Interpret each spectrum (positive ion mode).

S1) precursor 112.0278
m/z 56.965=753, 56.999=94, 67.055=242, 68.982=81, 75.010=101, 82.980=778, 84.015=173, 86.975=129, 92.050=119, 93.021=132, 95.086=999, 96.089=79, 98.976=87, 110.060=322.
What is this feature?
Unknown. Retention 6.2 min.

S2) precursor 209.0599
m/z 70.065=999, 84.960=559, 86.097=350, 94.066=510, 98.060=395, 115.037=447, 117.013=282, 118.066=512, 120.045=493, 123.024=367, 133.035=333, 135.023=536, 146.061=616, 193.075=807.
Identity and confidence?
Low-mass fragments fit 118.066 C8H8N+, 94.066 C6H8N+, 86.097 C5H12N+, 70.065 C4H8N+. Often a marker: 86.097 (leucine or isoleucine immonium), 70.065 (proline immonium); isomers are possible. Retention 6.2 min.

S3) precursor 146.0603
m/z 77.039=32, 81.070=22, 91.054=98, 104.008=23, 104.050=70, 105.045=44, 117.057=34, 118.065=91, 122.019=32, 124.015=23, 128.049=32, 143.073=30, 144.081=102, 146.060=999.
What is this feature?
Ion formula probably C9H8NO+. A better scan would help confirm this. Retention 6.3 min.

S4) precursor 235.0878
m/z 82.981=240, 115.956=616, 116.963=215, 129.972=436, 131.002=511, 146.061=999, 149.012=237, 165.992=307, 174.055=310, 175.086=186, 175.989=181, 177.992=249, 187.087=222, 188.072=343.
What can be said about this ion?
No confident match or formula. Retention 6.4 min.

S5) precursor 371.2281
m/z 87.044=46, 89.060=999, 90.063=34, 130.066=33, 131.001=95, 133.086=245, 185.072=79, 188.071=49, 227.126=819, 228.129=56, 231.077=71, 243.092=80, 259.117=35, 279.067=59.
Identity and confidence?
Low-mass fragments fit 133.086 C6H13O3+, 89.060 C4H9O2+. Often a marker: 133.086 (polyethylene glycol unit), 89.060 (polyethylene glycol unit); isomers are possible. Retention 6.5 min.

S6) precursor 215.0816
m/z 74.024=83 <C2H4NO2+>, 84.960=31, 130.066=36, 131.002=88, 143.073=51, 144.081=999 <C10H10N+ loss of C2HNO2>, 145.084=83, 149.013=28, 149.108=535, 150.111=106, 169.076=466 <C11H9N2+ loss of CH2O2>, 170.079=56, 195.094=36, 215.081=75 <precursor>.
What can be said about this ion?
Likely formula C12H10N2O2 ([M+H]+, ion C12H11N2O2+). Confidence 0.77. Retention 6.6 min.
Possible structures for C12H10N2O2 [M+H]+ (probability): 4,9-dihydro-3H-pyrido[3,4-b]indole-3-carboxylic acid, O=C(O)C1Cc2c([nH]c3ccccc23)C=N1 0.43; O=C(O)C1=C2N=c3ccccc3=C2CCN1 (in silico) 0.07; something else 0.50

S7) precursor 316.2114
m/z 62.060=35, 81.070=41 <C6H9+>, 84.081=37, 95.086=21, 102.091=999 <C5H12NO+>, 103.095=59, 115.039=37, 123.117=225 <C9H15+>, 128.108=42 <C7H14NO+>, 130.065=17, 146.060=28, 188.072=47, 223.088=20, 316.213=154 <precursor>.
Which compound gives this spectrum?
Likely formula C16H29NO5 ([M+H]+, ion C16H30NO5+). Confidence 0.90. Retention 6.6 min.
Possible structures for C16H29NO5 [M+H]+ (probability): COC(=O)CCC(=O)OCCN1C(C)(C)CC(O)CC1(C)C 0.11; CC1(C)CC(OC(=O)CCCC(=O)O)CC(C)(C)N1CCO (in silico) 0.03; COC(=O)CCC(=O)OC1CC(C)(C)N(CCO)C(C)(C)C1 (in silico) 0.03; something else 0.83

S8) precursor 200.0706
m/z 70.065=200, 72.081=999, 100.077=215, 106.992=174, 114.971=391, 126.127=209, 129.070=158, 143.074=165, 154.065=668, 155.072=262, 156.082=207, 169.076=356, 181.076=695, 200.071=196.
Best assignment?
Ion formula C12H10NO2+; adduct and structure open. Retention 6.9 min.

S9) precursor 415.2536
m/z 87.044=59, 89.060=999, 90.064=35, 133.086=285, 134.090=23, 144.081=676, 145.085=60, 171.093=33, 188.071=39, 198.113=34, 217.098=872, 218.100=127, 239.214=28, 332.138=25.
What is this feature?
Low-mass fragments fit 144.081 C10H10N+, 133.086 C6H13O3+, 89.060 C4H9O2+, 87.044 C4H7O2+. Often a marker: 133.086 (polyethylene glycol unit), 89.060 (polyethylene glycol unit); isomers are possible. Retention 6.9 min.

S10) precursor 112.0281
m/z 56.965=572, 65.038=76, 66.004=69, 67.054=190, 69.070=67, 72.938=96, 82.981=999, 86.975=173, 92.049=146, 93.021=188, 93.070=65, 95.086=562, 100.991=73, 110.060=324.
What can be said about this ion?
Unknown. Retention 7.0 min.

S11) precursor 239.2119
m/z 67.054=154 <C5H7+>, 81.070=970 <C6H9+>, 95.086=999 <C7H11+>, 121.102=327 <C9H13+>, 129.971=90, 131.002=104, 135.117=174 <C10H15+>, 144.081=141, 149.013=85, 177.164=298 <C13H21+ loss of CH6N2O>, 177.993=85, 222.186=878 <C14H24NO+ loss of NH3>, 223.188=143, 239.212=232 <precursor>.
Which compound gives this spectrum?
Likely formula C14H26N2O ([M+H]+, ion C14H27N2O+). Confidence 0.80. Retention 7.0 min.

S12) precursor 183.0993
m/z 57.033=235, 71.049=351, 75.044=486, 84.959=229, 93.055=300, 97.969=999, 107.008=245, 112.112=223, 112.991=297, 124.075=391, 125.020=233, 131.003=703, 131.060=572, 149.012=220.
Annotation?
Low-mass fragments fit 93.055 C3H9O3+, 75.044 C3H7O2+, 71.049 C4H7O+, 57.033 C3H5O+. Retention 7.1 min.

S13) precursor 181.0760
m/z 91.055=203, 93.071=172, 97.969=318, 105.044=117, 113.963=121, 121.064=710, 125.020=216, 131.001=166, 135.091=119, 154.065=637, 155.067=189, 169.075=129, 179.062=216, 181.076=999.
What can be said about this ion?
Ion formula probably C12H9N2+. Retention 7.3 min.

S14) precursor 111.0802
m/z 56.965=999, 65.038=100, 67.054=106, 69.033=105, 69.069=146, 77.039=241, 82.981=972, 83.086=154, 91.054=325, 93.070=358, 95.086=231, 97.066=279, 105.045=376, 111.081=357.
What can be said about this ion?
Likely formula C7H10O ([M+H]+, ion C7H11O+). Retention 7.4 min.

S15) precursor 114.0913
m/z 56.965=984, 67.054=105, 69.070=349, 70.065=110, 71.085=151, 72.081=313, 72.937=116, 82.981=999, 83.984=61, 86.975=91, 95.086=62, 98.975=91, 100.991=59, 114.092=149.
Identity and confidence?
Likely formula C6H11NO ([M+H]+, ion C6H12NO+). Some main peaks are unassigned, so the spectrum may be mixed. Retention 7.6 min.

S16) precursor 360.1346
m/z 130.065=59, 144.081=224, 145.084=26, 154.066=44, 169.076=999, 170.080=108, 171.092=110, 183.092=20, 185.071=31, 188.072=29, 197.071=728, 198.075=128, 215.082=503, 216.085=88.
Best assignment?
Low-mass fragments fit 171.092 C11H11N2+, 144.081 C10H10N+, 130.065 C9H8N+. Candidate ion formulas, none certain: C16H21F3N3OS+ (score 0.21, explains 88%). Retention 7.7 min.

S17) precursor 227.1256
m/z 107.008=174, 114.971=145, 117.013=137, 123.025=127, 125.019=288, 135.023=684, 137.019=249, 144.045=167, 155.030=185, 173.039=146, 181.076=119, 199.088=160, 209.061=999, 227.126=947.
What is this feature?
Not annotated. Retention 7.7 min.

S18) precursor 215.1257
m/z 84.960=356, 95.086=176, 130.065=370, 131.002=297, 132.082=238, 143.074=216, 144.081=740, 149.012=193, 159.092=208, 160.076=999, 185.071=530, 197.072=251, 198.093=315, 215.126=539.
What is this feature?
Unknown. Retention 7.8 min.

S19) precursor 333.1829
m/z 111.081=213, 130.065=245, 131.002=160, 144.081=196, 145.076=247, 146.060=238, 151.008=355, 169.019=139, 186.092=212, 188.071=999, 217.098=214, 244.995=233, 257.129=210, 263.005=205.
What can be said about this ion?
Low-mass fragments fit 145.076 C9H9N2+, 144.081 C10H10N+, 130.065 C9H8N+, 111.081 C7H11O+. Often a marker: 130.065 (indole methylene); isomers are possible. Retention 7.8 min.

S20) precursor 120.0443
m/z 65.039=999 <C5H5+ loss of C2HNO>, 66.042=37, 72.081=48, 77.039=43 <C6H5+ loss of HNCO>, 78.985=324, 80.992=37, 82.013=23, 91.055=42, 92.050=965 <C6H6N+ loss of CO>, 93.054=92, 96.996=150, 105.046=26, 118.065=38, 120.045=143 <precursor>.
Best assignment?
Likely formula C7H7NO2 ([M+H-H2O]+, ion C7H6NO+). A better scan would help confirm this. Confidence 0.77. Retention 7.9 min.
Possible structures for C7H7NO2 [M+H-H2O]+ (probability): 2-Aminobenzoic acid, Nc1ccccc1C(=O)O 0.44; 2-Pyridylacetic acid, O=C(O)Cc1ccccn1 0.04; something else 0.52

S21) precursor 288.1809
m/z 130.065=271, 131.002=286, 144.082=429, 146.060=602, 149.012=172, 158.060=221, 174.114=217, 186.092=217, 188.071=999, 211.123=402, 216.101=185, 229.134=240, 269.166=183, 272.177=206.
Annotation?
Low-mass fragments fit 144.082 C10H10N+. Retention 7.9 min.

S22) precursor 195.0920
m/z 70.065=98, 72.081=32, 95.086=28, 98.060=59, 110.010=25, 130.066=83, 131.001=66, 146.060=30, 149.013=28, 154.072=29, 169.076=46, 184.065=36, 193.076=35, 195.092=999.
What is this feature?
Ion formula probably C13H11N2+. A better scan would help confirm this. Retention 8.1 min.

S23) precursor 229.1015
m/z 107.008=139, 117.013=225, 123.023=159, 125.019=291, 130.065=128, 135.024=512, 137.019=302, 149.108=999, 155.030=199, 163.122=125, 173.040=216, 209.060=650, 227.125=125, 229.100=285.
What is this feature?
Losses from the precursor: C4H8 to 173.040. Low-mass fragments fit 149.108 C9H13N2+. Retention 8.1 min.

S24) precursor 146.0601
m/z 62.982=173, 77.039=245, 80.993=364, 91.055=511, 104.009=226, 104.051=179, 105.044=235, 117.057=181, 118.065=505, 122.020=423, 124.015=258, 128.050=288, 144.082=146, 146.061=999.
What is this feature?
Ion formula C9H8NO+; adduct and structure open. Retention 8.2 min.

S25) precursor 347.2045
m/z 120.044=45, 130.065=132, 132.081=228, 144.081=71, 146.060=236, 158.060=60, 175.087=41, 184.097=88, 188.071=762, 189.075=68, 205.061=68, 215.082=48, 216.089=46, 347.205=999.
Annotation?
Likely calcium adduct ion: CaC15H35N2O2S+. Confidence 0.51. Retention 8.2 min.

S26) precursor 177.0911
m/z 56.965=106, 67.054=179 <C5H7+>, 83.050=113 <C5H7O+ loss of C6H6O>, 91.054=246 <C7H7+ loss of C4H6O2>, 95.049=999 <C6H7O+ loss of C5H6O>, 116.062=108 <C9H8+•>, 125.019=226, 130.065=874, 131.002=150, 131.070=121, 131.086=391 <C10H11+ loss of CH2O2>, 141.071=110 <C11H9+ loss of 2 H2O>, 144.057=153 <C10H8O+•>, 158.061=318.
What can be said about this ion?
Likely formula C11H12O2 ([M+H]+, ion C11H13O2+). Confidence 0.85. Retention 8.2 min.

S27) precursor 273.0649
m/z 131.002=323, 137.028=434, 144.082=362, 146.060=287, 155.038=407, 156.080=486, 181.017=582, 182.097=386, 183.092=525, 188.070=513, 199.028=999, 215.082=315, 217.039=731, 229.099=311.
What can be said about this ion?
Unassigned. Retention 8.3 min.

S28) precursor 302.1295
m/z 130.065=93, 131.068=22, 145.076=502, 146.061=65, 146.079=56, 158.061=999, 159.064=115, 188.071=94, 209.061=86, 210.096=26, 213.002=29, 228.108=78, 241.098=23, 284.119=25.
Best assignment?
Low-mass fragments fit 130.065 C9H8N+. Candidate ion formulas, none certain: C16H17FN3O2+ (score 0.27, explains 70%); C19H16N3O+ (score 0.16, explains 48%). Retention 8.3 min.

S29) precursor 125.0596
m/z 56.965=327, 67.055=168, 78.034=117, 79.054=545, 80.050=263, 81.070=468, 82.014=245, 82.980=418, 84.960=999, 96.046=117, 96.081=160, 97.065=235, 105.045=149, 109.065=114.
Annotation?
Likely formula C7H8O2 ([M+H]+, ion C7H9O2+). Some main peaks are unassigned, so the spectrum may be mixed. Retention 8.4 min.

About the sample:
Instrument: maXis
Preparation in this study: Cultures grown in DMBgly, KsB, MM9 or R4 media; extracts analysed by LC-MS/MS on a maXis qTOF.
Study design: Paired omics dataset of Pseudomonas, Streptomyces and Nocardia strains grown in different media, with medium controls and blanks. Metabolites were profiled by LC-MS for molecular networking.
This injection: run type: medium control; medium: DMBgly
Data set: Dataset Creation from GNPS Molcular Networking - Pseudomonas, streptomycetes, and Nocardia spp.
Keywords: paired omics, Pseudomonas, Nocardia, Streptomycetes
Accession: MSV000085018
